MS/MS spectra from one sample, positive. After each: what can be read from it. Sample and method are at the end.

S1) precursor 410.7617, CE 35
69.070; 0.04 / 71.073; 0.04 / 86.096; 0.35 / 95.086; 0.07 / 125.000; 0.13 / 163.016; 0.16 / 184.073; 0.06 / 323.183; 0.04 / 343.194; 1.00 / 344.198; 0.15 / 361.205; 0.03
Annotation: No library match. Formula: undetermined. Fragments with one fitting formula: 95.086 C7H11+, 86.096 C5H12N+. Eluted at 846 s.

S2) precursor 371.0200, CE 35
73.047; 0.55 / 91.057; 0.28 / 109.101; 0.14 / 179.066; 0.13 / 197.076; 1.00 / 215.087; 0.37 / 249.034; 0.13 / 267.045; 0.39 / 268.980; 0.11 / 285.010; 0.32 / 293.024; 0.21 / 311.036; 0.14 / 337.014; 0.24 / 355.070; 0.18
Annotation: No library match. Formula: undetermined. Fragments with one fitting formula: 109.101 C8H13+. The spectrum may be mixed. Eluted at 851 s.

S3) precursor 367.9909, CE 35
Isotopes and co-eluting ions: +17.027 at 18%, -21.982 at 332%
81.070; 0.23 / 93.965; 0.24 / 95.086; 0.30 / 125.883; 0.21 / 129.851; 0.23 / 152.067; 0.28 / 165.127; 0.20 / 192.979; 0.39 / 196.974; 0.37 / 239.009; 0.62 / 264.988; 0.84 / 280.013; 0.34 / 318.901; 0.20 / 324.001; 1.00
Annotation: Reads as iron adduct ion (FeC9H14NO11+). This scan alone may not settle the call. Eluted at 852 s.

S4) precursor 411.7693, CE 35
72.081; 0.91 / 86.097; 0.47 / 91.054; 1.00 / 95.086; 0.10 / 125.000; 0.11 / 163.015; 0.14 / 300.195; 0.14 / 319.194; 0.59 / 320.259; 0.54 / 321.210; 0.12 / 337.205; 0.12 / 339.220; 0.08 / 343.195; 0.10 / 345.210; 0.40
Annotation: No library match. Formula: undetermined. Fragments with one fitting formula: 95.086 C7H11+, 91.054 C7H7+, 86.097 C5H12N+, 72.081 C4H10N+. Commonly read as 91.054 (benzyl or tropylium), though other structures fit. The spectrum may be mixed. Eluted at 853 s.

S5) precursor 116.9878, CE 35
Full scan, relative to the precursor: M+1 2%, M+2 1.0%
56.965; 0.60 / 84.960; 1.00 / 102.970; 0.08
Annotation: Likely inorganic or metal-containing ion. Eluted at 855 s.

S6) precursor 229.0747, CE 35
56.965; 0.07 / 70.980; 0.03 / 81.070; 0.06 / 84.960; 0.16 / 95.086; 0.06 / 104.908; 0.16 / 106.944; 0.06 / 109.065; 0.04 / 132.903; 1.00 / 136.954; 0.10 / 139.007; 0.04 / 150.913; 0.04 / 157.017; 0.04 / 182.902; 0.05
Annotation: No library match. Formula: undetermined. Fragments with one fitting formula: 95.086 C7H11+, 81.070 C6H9+. The spectrum may be mixed. Eluted at 862 s.

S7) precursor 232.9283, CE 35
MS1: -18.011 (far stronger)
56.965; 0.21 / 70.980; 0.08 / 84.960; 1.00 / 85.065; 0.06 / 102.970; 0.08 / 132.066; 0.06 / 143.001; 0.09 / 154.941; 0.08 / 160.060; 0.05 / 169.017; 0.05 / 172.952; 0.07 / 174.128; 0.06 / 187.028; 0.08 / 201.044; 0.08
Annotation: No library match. Formula: undetermined. Eluted at 863 s.

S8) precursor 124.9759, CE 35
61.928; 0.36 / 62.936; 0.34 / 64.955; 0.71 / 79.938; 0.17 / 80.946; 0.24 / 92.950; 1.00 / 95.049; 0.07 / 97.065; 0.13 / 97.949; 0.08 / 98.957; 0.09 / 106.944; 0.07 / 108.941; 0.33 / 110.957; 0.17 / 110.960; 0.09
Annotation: Likely inorganic or metal-containing ion. The spectrum may be mixed. Eluted at 865 s.

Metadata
Acquired on: Thermo Orbitrap ID-X tribrid
Sample: run type: pooled QC; chromatography: Reversed phase; Thermo Accucore C18 (100 2.1mm, 2.6um); material: Blood (plasma)
Title: Metabolomics of COVID patients
